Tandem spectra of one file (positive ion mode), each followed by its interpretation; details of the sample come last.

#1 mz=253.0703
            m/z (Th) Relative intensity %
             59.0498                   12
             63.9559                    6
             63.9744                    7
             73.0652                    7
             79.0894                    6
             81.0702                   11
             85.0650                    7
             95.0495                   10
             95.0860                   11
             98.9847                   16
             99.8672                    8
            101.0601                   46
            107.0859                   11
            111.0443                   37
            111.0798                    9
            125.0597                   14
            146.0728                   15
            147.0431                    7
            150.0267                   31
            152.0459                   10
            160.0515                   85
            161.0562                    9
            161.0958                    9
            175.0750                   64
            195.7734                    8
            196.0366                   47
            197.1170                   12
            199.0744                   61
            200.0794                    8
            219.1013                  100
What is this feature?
Small ions: 107.0859 C8H11+, 101.0601 C5H9O2+, 95.0860 C7H11+, 95.0495 C6H7O+, 81.0702 C6H9+, 73.0652 C4H9O+, 59.0498 C3H7O+. Retention 8.2 min.

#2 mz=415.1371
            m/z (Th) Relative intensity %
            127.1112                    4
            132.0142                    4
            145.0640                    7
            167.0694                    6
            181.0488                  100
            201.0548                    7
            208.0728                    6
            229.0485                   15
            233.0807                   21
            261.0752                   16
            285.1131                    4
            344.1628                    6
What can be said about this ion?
Likely formula C22H22O8 ([M+H]+, ion C22H23O8+). Estimated probability 0.74. Retention 8.4 min.
Peaks:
- 285.1131 C17H17O4+ loss of C5H6O4
- 261.0752 C14H13O5+ loss of C8H10O3
- 233.0807 C13H13O4+ loss of C9H10O4
- 229.0485 C13H9O4+ loss of C9H14O4
- 201.0548 C12H9O3+
- 181.0488 C9H9O4+
- 167.0694 C9H11O3+
- 145.0640 C10H9O+
- 127.1112 C8H15O+

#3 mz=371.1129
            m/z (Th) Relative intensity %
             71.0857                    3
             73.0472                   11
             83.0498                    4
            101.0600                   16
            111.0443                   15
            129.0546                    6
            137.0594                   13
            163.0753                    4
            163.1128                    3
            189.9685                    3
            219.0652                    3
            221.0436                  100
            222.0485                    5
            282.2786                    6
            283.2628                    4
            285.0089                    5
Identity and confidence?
Tentative formulas, best first: C20H19O7+ (score 0.42, explains 70%). Retention 8.4 min.

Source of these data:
The study covers: Bacteria, Fungi
Mass spectrometer: Q Exactive Plus
Setting: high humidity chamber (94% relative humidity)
Material: building material coupon swab
Study: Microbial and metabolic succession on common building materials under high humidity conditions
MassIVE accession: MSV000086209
